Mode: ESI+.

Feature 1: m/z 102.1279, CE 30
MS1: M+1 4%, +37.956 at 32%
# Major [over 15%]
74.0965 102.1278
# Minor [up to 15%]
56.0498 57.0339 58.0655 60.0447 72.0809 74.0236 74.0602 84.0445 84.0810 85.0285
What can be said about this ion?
Tentatively Triethylamine, CCN(CC)CC (C6H15N, [M+H]+). Elutes at 6.1 min.
Fragment ions: 102.1278 C6H16N+ (precursor); 74.0965 C4H12N+ (loss of C2H4); 72.0809 C4H10N+ (loss of C2H6); 58.0655 C3H8N+ (loss of C3H8)
Possible structures for C6H15N [M+H]+ (probability): Triethylamine, CCN(CC)CC: 0.52; none of these: 0.48

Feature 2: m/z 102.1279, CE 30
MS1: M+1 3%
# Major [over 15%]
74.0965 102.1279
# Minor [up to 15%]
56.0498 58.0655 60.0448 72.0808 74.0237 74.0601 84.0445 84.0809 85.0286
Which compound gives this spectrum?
Tentatively Triethylamine, CCN(CC)CC (C6H15N, [M+H]+). Elutes at 6.2 min.
Fragment ions: 102.1279 C6H16N+ (precursor); 74.0965 C4H12N+ (loss of C2H4); 72.0808 C4H10N+ (loss of C2H6); 58.0655 C3H8N+ (loss of C3H8)
Possible structures for C6H15N [M+H]+ (probability): Triethylamine, CCN(CC)CC: 0.52; none of these: 0.48

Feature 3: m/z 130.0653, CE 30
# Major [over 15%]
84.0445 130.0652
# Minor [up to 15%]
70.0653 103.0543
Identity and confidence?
The ion is C9H8N+. A better scan would help confirm this. The spectrum may be mixed. Elutes at 6.1 min.

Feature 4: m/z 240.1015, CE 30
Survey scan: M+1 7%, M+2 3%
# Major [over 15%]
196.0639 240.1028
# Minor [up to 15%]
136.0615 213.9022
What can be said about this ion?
Tentative formulas, best first: C7H18N3O4S+ 0.13. Elutes at 6.2 min.

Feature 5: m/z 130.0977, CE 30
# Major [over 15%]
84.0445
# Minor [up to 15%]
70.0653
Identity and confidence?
Ion C5H12N3O+, likely [M+H]+ of C5H11N3O; structure open. The spectrum may be mixed. Elutes at 6.1 min.
Fragment ions: 84.0445 C4H6NO+ (loss of CH6N2); 70.0653 C4H8N+ (loss of CH4N2O)

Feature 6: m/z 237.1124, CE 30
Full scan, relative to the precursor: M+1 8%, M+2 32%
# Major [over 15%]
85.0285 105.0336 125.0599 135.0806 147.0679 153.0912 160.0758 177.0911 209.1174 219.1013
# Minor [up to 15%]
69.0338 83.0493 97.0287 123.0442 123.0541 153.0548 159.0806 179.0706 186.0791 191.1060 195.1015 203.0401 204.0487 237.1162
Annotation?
Ion C13H17O4+, likely [M+H]+ of C13H16O4; structure open. Elutes at 6.1 min.
Fragment ions: 219.1013 C13H15O3+ (loss of H2O); 209.1174 C12H17O3+ (loss of CO); 195.1015 C11H15O3+ (loss of C2H2O); 191.1060 C12H15O2+ (loss of CH2O2); 179.0706 C10H11O3+ (loss of C3H6O); 177.0911 C11H13O2+ (loss of C2H4O2); 159.0806 C11H11O+ (loss of C2H6O3); 153.0912 C9H13O2+ (loss of C4H4O2); 153.0548 C8H9O3+ (loss of C5H8O); 135.0806 C9H11O+; 125.0599 C7H9O2+; 123.0442 C7H7O2+; 105.0336 C7H5O+; 97.0287 C5H5O2+; 85.0285 C4H5O2+; 83.0493 C5H7O+; 69.0338 C4H5O+

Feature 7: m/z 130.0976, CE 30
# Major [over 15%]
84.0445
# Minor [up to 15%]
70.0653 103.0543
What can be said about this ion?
Ion C5H12N3O+, likely [M+H]+ of C5H11N3O; structure open. The spectrum may be mixed. Elutes at 6.1 min.
Fragment ions: 84.0445 C4H6NO+ (loss of CH6N2); 70.0653 C4H8N+ (loss of CH4N2O)

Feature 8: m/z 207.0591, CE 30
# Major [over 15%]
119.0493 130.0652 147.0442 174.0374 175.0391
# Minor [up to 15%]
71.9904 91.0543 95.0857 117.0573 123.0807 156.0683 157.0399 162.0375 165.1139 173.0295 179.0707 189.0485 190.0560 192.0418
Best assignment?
The ion is C10H11N2OS+. A better scan would help confirm this. The spectrum may be mixed. Elutes at 6.1 min.

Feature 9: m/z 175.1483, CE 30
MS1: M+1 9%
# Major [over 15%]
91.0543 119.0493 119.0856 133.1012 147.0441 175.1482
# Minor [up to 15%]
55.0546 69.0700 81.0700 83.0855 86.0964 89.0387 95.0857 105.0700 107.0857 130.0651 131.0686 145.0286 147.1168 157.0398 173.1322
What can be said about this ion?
The ion is C13H19+. Elutes at 6.0 min.
Fragment ions: 175.1482 C13H19+ (precursor); 147.1168 C11H15+ (loss of C2H4); 133.1012 C10H13+ (loss of C3H6); 119.0856 C9H11+ (loss of C4H8); 107.0857 C8H11+ (loss of C5H8); 105.0700 C8H9+ (loss of C5H10); 95.0857 C7H11+ (loss of C6H8); 91.0543 C7H7+ (loss of C6H12); 83.0855 C6H11+ (loss of C7H8); 81.0700 C6H9+ (loss of C7H10); 69.0700 C5H9+; 55.0546 C4H7+
Possible structures for C13H20O [M+H-H2O]+ (probability): beta-ionone, CC(=O)C=CC1=C(C)CCCC1(C)C: 0.33; 2,5,5-trimethyl-1,3,6,7-tetrahydronaphthalen-2-ol, CC1(O)CC=C2C(=CCCC2(C)C)C1: 0.05; none of these: 0.62

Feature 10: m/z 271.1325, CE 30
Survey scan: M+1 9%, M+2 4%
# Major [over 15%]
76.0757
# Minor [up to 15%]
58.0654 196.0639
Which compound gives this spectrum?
Ion formula probably C9H23N2O5S+. Elutes at 6.2 min.
Fragment ions: 196.0639 C6H14NO4S+ (loss of C3H9NO); 76.0757 C3H10NO+; 58.0654 C3H8N+

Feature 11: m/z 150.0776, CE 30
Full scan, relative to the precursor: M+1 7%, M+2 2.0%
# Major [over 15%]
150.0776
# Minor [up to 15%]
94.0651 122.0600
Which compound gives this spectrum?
Ion C6H8N5+, likely [M+H]+ of C6H7N5; structure open. Elutes at 6.1 min.

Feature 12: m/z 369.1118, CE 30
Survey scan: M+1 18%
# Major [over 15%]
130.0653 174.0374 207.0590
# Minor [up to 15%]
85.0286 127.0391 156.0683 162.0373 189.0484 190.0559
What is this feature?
Likely 3-Indolylmethyldesulfoglucosinolate, OCC1OC(SC(Cc2c[nH]c3ccccc23)=NO)C(O)C(O)C1O (C16H20N2O6S, [M+H]+). Elutes at 6.1 min.
Fragment ions: 207.0590 C10H11N2OS+; 189.0484 C10H9N2S+; 174.0374 C10H8NS+; 162.0373 C9H8NS+; 130.0653 C9H8N+ indolylmethyl (quinolinium); 85.0286 C4H5O2+
Possible structures for C16H20N2O6S [M+H]+ (probability): 3-Indolylmethyldesulfoglucosinolate, OCC1OC(SC(Cc2c[nH]c3ccccc23)=NO)C(O)C(O)C1O: 0.78; none of these: 0.22

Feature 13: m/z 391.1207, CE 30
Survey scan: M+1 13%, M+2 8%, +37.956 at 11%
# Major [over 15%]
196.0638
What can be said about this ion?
Likely MES, O=S(=O)(O)CCN1CCOCC1 (C6H13NO4S, [2M+H]+). This ion alone may not settle the call. Elutes at 6.2 min.
Fragment ions: 196.0638 C6H14NO4S+

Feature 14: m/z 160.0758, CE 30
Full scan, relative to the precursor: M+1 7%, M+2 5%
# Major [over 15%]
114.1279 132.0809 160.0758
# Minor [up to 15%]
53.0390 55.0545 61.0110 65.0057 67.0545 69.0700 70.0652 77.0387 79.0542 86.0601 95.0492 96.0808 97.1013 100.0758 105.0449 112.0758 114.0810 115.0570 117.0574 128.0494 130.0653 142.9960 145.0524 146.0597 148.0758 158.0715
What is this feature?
Ion formula probably C10H10NO+. Elutes at 6.1 min.

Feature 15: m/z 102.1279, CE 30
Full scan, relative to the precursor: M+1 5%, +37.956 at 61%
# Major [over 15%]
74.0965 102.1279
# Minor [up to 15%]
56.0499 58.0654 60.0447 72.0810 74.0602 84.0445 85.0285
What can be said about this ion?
Tentatively Triethylamine, CCN(CC)CC (C6H15N, [M+H]+). Elutes at 6.0 min.
Fragment ions: 102.1279 C6H16N+ (precursor); 74.0965 C4H12N+ (loss of C2H4); 72.0810 C4H10N+ (loss of C2H6); 58.0654 C3H8N+ (loss of C3H8)
Possible structures for C6H15N [M+H]+ (probability): Triethylamine, CCN(CC)CC: 0.52; none of these: 0.48

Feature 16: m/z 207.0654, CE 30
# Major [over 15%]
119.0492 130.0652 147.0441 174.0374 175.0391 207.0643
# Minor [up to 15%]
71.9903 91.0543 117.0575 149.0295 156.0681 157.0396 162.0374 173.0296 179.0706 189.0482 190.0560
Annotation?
The ion is C11H11O4+. Possibly formed in the source. The spectrum may be mixed. Elutes at 6.1 min.
Fragment ions: 207.0643 C11H11O4+ (precursor); 179.0706 C10H11O3+ (loss of CO); 175.0391 C10H7O3+ (loss of CH4O); 147.0441 C9H7O2+ (loss of C2H4O2); 119.0492 C8H7O+ (loss of C3H4O3); 91.0543 C7H7+

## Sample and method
Source: Arabidopsis thaliana
Instrument: Thermo Q Exactive HF hybrid Orbitrap
Method: HILIC amide, positive mode
Material: plant tissue
Data set: Arabidopsis Nit1 knockout metabolomics
Accession: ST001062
